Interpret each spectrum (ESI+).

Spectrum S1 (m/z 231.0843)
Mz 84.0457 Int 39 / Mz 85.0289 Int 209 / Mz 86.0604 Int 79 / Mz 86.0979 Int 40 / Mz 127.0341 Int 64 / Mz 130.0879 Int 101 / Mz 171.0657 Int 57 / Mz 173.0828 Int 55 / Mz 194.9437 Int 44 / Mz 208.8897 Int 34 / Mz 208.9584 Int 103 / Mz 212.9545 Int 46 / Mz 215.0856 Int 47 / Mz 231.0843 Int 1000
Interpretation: Best ion formula, uncertain: C9H12N4NaO2+. Another ion of the same compound would help confirm this. Confidence 0.90. Retention 0.5 min.
Peak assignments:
  84.0457: C4H6NO+ (C5H6N3NaO lost)
  85.0289: C4H5O2+ (C5H7N4Na lost)
  86.0604: C4H8NO+ (C5H4N3NaO lost)
  171.0657: C7H8N4Na+ (C2H4O2 lost)
  173.0828: C9H9N4+ (H3NaO2 lost)
  231.0843: C9H12N4NaO2+ precursor

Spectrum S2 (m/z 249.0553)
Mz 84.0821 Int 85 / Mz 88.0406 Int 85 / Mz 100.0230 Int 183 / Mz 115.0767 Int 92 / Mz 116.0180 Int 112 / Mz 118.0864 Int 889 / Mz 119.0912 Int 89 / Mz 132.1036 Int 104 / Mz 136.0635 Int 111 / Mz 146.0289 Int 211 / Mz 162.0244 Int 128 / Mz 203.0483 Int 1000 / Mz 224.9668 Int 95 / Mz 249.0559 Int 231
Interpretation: Ranked ion formulas (unconfirmed): C8H13N2O5S+ 0.26. Neutral losses: CH2O2 to 203.0483. Low-mass fragments fit 118.0864 C5H12NO2+, 88.0406 C3H6NO2+, 84.0821 C5H10N+. Retention 0.5 min.

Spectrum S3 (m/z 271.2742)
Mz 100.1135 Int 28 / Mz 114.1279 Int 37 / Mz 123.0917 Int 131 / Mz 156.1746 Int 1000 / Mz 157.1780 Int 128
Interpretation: Likely formula C16H34N2O ([M+H]+, ion C16H35N2O+). Class: Carboxylic acids and derivatives. Confidence 0.86. Retention 0.5 min.
Peak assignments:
  156.1746: C10H22N+ (C6H13NO lost)

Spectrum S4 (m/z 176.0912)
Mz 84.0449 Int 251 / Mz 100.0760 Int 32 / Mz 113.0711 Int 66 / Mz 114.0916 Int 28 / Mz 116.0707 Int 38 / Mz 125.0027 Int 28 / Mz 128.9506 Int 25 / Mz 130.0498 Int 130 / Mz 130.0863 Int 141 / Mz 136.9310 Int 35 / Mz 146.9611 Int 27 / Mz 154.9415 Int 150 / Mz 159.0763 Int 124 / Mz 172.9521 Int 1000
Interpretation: Composition C7H14NO4+; not identified further. Much of the strong signal is not assigned to this ion. Retention 0.5 min.

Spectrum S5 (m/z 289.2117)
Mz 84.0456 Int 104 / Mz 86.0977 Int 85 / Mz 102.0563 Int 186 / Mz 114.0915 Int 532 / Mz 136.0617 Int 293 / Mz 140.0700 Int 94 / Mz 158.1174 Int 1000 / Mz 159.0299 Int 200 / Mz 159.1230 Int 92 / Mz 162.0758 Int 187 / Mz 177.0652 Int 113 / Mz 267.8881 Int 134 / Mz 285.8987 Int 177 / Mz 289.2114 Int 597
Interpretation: Likely formula C14H28N2O4 ([M+H]+, ion C14H29N2O4+). Confidence 0.75. Retention 0.5 min.
Peak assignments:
  84.0456: C4H6NO+
  86.0977: C5H12N+
  102.0563: C4H8NO2+ (C10H21NO2 lost)
  114.0915: C6H12NO+ (C8H17NO3 lost)
  136.0617: C4H10NO4+ (C10H19N lost)
  140.0700: C7H10NO2+ (C7H19NO2 lost)
  158.1174: C8H16NO2+ (C6H13NO2 lost)
  162.0758: C6H12NO4+ (C8H17N lost)
  289.2114: C14H29N2O4+ precursor

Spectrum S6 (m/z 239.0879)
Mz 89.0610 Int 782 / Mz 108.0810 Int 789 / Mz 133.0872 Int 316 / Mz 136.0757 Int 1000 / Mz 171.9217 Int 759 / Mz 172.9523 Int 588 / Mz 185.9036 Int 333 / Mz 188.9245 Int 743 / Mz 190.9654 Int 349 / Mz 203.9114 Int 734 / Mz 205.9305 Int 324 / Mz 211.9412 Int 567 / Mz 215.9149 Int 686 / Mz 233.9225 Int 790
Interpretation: Low-mass fragments fit 89.0610 C4H9O2+. Retention 0.5 min.

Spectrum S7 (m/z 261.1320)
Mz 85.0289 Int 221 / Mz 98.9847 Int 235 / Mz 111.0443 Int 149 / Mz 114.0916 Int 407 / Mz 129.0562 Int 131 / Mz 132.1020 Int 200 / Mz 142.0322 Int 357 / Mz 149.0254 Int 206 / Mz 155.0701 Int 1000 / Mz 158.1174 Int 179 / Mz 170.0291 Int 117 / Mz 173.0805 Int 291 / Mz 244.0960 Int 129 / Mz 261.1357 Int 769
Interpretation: Best ion formula, uncertain: C13H17N4O2+. Possibly formed in the source. Confidence 0.66. Retention 0.5 min.
Peak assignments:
  85.0289: C4H5O2+ (C9H12N4 lost)
  111.0443: C6H7O2+ (C7H10N4 lost)
  114.0916: C6H12NO+ (C7H5N3O lost)
  173.0805: C9H9N4+ (C4H8O2 lost)
  261.1357: C13H17N4O2+ precursor

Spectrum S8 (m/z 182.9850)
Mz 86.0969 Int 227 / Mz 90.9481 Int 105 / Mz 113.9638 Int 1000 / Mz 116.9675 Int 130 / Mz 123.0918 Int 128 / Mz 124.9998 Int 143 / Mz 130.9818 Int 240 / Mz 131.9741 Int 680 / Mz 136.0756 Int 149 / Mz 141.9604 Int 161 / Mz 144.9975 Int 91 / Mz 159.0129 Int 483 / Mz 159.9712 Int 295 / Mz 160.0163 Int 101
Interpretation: Reads as inorganic or metal-containing ion. Confidence 0.80. Retention 0.5 min.

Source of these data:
Sample origin: Homo sapiens
Acquired on: Q Exactive
Study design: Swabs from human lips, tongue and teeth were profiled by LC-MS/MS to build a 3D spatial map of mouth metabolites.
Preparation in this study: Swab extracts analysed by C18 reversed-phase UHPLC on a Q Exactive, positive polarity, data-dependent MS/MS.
Material: mouth swab
Method: C18 RP-UHPLC, Q Exactive, positive mode
Title: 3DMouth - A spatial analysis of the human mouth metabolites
Keywords: Human, Swab, Mouth, Teeth
